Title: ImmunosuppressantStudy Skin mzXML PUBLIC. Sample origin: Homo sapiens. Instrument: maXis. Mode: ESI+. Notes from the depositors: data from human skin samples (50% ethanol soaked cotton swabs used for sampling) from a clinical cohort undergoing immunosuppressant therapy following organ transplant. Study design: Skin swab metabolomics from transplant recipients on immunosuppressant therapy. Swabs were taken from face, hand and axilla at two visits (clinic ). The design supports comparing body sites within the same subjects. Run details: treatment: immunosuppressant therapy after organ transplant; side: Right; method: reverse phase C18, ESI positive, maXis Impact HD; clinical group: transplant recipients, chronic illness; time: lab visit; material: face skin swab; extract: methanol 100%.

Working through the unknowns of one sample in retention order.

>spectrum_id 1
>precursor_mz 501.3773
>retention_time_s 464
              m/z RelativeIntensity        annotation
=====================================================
          97.1015               160          C7H13+
         107.0858               110          C8H11+
         125.0961               404         C8H13O+
         171.1026               134        C9H15O3+
         189.1121               436        C9H17O4+
         227.1274               999       C12H19O4+
         228.1307               111
         245.1378               425       C12H21O5+
         313.2733               507       C19H37O3+
         483.3686               212 C28H51O6+ (H2O lost)
Interpretation: Ion formula probably C28H53O7+.

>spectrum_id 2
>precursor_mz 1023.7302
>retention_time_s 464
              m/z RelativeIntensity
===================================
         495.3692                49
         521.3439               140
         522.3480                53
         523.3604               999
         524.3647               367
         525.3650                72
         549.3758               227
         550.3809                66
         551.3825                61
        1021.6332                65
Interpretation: Ion formula probably C56H104NaO14+. Some main peaks are unassigned, so the spectrum may be mixed.

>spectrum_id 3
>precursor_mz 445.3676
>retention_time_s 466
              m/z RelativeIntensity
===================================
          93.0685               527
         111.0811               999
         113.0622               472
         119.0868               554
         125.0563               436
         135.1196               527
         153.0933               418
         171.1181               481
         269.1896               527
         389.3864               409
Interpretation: Ion formula probably C29H49O3+. This scan alone may not settle the call. Some main peaks are unassigned, so the spectrum may be mixed.

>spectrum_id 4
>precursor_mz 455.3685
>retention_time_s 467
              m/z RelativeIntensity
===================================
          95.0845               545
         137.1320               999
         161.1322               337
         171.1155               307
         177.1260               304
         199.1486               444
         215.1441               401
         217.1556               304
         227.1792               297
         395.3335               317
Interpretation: Small ions: 161.1322 C12H17+, 137.1320 C10H17+. No confident formula. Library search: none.

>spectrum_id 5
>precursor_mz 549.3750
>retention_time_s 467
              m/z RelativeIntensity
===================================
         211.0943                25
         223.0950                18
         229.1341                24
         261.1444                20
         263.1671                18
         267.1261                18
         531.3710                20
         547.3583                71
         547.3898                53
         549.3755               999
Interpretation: No confident formula. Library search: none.

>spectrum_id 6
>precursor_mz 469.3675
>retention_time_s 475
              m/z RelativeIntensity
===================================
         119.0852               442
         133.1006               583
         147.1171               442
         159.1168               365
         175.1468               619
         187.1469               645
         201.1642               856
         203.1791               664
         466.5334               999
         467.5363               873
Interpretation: Ion C31H49O3+, likely [M+H]+ of C31H48O3; structure open.

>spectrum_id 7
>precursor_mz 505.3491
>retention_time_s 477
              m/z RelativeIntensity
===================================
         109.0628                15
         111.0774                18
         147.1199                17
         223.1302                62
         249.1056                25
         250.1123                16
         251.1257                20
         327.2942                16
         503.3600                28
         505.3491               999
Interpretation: Ion formula probably C30H49O6+. This scan alone may not settle the call.

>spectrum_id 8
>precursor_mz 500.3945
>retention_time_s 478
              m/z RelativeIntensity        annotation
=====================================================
         101.0596               165         C5H9O2+
         121.1001               219
         149.0965               187        C10H13O+
         163.1126               290        C11H15O+
         167.1051               419
         191.1062               208       C12H15O2+
         209.1169               999       C12H17O3+
         210.1211               358
         227.1291               158       C12H19O4+
         465.3531               244
Interpretation: Ion formula probably C28H54NO6+.

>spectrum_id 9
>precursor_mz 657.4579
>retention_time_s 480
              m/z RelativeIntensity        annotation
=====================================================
         125.0972               312         C8H13O+
         171.0999               269
         175.0966               491        C8H15O4+
         189.1126               657        C9H17O4+
         213.1113               999       C11H17O4+
         227.1274               833       C12H19O4+
         383.2092               517
         401.2168               510       C20H33O8+
         469.3522               403       C27H49O6+
         483.3704               560       C28H51O6+
Interpretation: Ion formula probably C36H65O10+.

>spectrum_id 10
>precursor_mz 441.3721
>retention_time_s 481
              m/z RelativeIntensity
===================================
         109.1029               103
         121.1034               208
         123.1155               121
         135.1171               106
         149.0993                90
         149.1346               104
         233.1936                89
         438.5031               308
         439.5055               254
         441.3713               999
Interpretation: The ion is C30H49O2+.

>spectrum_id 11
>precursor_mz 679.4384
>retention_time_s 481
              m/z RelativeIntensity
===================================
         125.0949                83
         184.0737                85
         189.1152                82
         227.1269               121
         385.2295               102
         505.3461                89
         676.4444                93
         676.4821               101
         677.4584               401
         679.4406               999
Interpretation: The ion is C36H64NaO10+. Another ion of the same compound would help confirm this.

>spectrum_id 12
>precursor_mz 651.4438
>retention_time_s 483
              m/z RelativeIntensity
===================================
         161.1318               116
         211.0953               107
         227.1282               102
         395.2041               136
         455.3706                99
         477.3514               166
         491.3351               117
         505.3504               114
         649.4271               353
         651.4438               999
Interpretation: Small ions: 161.1318 C12H17+. No confident formula. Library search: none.

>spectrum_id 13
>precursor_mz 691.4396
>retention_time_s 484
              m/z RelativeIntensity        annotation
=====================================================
         189.1124                77        C9H17O4+
         209.0789               239      C9H14NaO4+
         227.1270               157       C12H19O4+
         398.2282                66
         435.1993                78     C21H32NaO8+
         483.3667                65
         503.3354               138
         505.3501               222
         689.4571               305
         691.4404               999       precursor
Interpretation: The ion is C37H64NaO10+. Likely class: Glycerolipids. This scan alone may not settle the call.

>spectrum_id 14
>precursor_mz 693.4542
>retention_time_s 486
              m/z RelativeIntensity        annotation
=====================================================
         125.0955                38         C8H13O+
         189.1140                41
         211.0950                81      C9H16NaO4+
         227.1293               112       C12H19O4+
         437.2149               116     C21H34NaO8+
         438.2193                39
         505.3503               204
         506.3539                45
         691.4781               141
         693.4540               999       precursor
Interpretation: Ion formula probably C37H66NaO10+.

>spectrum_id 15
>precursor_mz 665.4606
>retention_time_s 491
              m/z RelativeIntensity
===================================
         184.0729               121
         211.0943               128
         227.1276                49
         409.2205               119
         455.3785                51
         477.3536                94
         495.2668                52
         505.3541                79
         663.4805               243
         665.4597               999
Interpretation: No confident formula. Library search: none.

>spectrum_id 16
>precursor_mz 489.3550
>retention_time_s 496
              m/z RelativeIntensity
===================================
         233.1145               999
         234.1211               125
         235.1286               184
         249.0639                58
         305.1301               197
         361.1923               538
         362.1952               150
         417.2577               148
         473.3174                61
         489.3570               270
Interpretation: Ion formula probably C28H50NaO5+.

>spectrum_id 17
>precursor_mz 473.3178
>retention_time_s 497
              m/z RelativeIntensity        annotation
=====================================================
          95.0485                93
         111.0795               225
         135.0795               204
         173.0355                65       C7H10O3P+
         249.0710               198
         250.0742               107     C13H15O3P+•
         305.1300               685      C17H22O3P+
         361.1918               999      C21H30O3P+
         362.1950               241
         417.2527               176
Interpretation: Ion C29H46O3P+, likely [M+H]+ of C29H45O3P; structure open. Likely class: Benzene and substituted derivatives.
Ranked candidates for C29H45O3P [M+H]+: 0.25 CC(C)(C)c1ccc(OP(C)(=O)Oc2ccc(C(C)(C)C)cc2C(C)(C)C)c(C(C)(C)C)c1; 0.14 bis(2,4-ditert-butylphenyl) methyl phosphite, COP(Oc1ccc(C(C)(C)C)cc1C(C)(C)C)Oc1ccc(C(C)(C)C)cc1C(C)(C)C; 0.11 Cc1cc(C(C)(C)C)c(OP(O)Oc2ccc(C(C)(C)C)cc2C(C)(C)C)c(C(C)(C)C)c1; 0.50 other

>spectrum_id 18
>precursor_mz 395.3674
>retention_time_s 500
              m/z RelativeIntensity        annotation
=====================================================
         105.0694               292           C8H9+
         109.1002               337          C8H13+
         117.0698               264           C9H9+
         131.0845               362         C10H11+
         133.1005               428         C10H13+
         145.1020               999         C11H13+
         147.1167               362         C11H15+
         159.1169               899         C12H15+
         173.1319               305         C13H17+
         395.3672               547       precursor
Interpretation: Ion formula probably C29H47+. Likely class: Steroids and steroid derivatives.
Ranked candidates: 0.19 Ikshusterol, CCC(CCC(C)C1CCC2C3C(O)C=C4CC(O)CCC4(C)C3CCC12C)C(C)C as [M+H-2H2O]+; 0.04 Stigmast-4-ene-3,6-diol, CCC(CCC(C)C1CCC2C3CC(O)C4=CC(O)CCC4(C)C3CCC12C)C(C)C as [M+H-2H2O]+; 0.04 CCC(CCC(C)C1CCC2C3C=CC4=CC=CCC4(C)C3CCC12C)C(C)C as [M+H]+; 0.73 other

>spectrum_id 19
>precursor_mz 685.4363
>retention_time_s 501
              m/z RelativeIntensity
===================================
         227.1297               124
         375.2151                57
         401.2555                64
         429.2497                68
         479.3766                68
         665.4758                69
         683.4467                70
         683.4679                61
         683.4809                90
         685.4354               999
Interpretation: Ion formula probably C42H63NaO4P+. Another ion of the same compound would help confirm this.

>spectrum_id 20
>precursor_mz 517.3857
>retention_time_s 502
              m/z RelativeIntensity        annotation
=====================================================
         233.1136               146     C12H18NaO3+
         235.1320               244
         261.1476               999
         262.1514               143
         263.1617               120     C14H24NaO3+
         347.1746               120
         514.5367               182
         515.3687               257
         515.5385               134
         517.3890               468       precursor
Interpretation: Ion C30H54NaO5+, likely [M+Na]+ of C30H54O5; structure open. This scan alone may not settle the call.

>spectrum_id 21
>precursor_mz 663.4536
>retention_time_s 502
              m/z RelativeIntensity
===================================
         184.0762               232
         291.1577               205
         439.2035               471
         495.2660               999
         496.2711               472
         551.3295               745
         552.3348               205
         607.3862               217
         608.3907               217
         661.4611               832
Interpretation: [M+H]+ of C42H63O4P; a weak lead is Tris(2,4-di-tert-butylphenyl)phosphate, CC(C)(C)c1ccc(OP(=O)(Oc2ccc(C(C)(C)C)cc2C(C)(C)C)Oc2ccc(C(C)(C)C)cc2C(C)(C)C)c(C(C)(C)C)c1 or something close to it.

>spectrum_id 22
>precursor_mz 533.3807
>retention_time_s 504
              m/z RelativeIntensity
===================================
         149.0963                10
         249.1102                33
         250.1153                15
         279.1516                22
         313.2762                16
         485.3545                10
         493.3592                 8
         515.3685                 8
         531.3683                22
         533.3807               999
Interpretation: Ion formula probably C30H54NaO6+. Another ion of the same compound would help confirm this.

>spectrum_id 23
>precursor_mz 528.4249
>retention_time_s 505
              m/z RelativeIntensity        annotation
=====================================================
         101.0600               104         C5H9O2+
         149.0969               154        C10H13O+
         163.1137               112
         167.1062               442       C10H15O2+
         191.1068               354       C12H15O2+
         209.1167               999       C12H17O3+
         210.1194               122
         227.1280               123       C12H19O4+
         273.1471               125       C17H21O3+
         493.3860               124 C30H53O5+ (H2O + NH3 lost)
Interpretation: Ion C30H58NO6+, likely [M+NH4]+ of C30H54O6; structure open.

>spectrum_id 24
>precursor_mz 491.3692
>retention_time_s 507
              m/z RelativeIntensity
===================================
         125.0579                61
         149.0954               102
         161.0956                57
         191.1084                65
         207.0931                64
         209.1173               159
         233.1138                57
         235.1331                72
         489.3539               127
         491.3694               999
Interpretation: No confident formula. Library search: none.

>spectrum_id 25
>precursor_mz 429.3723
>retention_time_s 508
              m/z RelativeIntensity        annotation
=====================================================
          95.0850               100          C7H11+
         145.1007                76         C11H13+
         157.1007                77         C12H13+
         159.1167               128         C12H15+
         175.1116               204        C12H15O+
         253.1954                82
         393.3506               179 C29H45+ (2 H2O lost)
         411.3621               279 C29H47O+ (H2O lost)
         412.3642                79
         429.3718               999       precursor
Interpretation: [M+H]+ of C29H48O2; a weak lead is CCC(CCC(C)C1CCC2C3C(=O)C=C4CC(O)CCC4(C)C3CCC12C)C(C)C or something close to it. Likely class: Steroids and steroid derivatives.
Ranked candidates for C29H48O2 [M+H]+: 0.24 CCC(CCC(C)C1CCC2C3C(=O)C=C4CC(O)CCC4(C)C3CCC12C)C(C)C; 0.10 6alpha-hydroxystigmast-4-en-3-one, CCC(CCC(C)C1CCC2C3CC(O)C4=CC(=O)CCC4(C)C3CCC12C)C(C)C; 0.05 CCC(CCC(C)C1CCC2C3C(C=O)=C4CC(O)CCC4(C)C3CCC12C)C(C)C; 0.61 other

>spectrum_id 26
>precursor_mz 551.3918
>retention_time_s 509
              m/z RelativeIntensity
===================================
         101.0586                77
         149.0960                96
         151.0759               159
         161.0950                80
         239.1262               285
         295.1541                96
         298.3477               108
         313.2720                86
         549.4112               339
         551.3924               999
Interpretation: The ion is C30H56NaO7+. Another ion of the same compound would help confirm this.

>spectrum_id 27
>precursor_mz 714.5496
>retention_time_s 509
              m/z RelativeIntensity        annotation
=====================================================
         125.0937               195
         153.0913               143        C9H13O2+
         189.1118               242        C9H17O4+
         227.1269               214       C12H19O4+
         262.2531               999        C18H32N+
         263.2587               174
         385.2328               193
         397.2223               219
         511.3972               177       C30H55O6+
         516.4804               162      C34H62NO2+
Interpretation: Likely the lipid HexCer 34:2;O3 (C40H75NO9, [M+H]+).

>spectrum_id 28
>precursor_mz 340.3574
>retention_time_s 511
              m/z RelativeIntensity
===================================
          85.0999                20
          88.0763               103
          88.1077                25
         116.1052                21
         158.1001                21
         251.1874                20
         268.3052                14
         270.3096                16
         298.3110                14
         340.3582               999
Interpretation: The ion is C22H46NO+.

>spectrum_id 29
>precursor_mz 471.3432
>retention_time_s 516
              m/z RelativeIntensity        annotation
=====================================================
         125.0598                74         C7H9O2+
         133.1002               139         C10H13+
         134.1093               103        C10H14+•
         215.1041               999     C12H16NaO2+
         216.1045               123
         233.1160               168
         468.5406               263
         469.3092                75
         469.5425               105
         471.3441               976       precursor
Interpretation: Ion formula probably C28H48NaO4+. Another ion of the same compound would help confirm this.

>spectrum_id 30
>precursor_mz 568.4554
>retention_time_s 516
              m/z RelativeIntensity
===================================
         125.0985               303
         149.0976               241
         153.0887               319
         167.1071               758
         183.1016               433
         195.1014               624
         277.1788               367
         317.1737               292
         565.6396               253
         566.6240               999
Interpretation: Ion formula probably C33H62NO6+. This scan alone may not settle the call. Some main peaks are unassigned, so the spectrum may be mixed.

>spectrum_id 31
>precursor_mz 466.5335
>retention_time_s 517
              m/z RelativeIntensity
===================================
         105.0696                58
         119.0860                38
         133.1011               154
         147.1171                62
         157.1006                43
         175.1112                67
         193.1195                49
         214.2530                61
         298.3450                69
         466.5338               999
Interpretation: Ion formula probably C32H68N+.

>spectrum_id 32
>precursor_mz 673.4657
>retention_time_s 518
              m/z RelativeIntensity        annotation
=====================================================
         124.0866                48
         317.1715               155     C17H26NaO4+
         347.2169               153
         391.2434                75     C21H36NaO5+
         399.2134                51     C22H32NaO5+
         415.2134                79
         417.2252               320     C22H34NaO6+
         418.2308                79
         671.4561               212
         673.4653               999       precursor
Interpretation: Ion formula probably C38H66NaO8+.

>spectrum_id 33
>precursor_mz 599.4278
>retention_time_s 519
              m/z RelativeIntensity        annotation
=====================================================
         133.1003                37
         149.0967                40
         317.1724               999     C17H26NaO4+
         318.1751               191
         319.1885                71
         343.1847                59
         345.2034               399     C19H30NaO4+
         346.2110                59
         347.2166                40
         599.4284               176       precursor
Interpretation: Ion formula probably C35H60NaO6+.

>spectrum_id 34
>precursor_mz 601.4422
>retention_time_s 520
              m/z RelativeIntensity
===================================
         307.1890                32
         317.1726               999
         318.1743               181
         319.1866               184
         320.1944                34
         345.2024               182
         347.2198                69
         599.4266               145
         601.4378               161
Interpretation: Candidate ion formulas, none certain: C32H61N2O8+ 0.09. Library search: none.
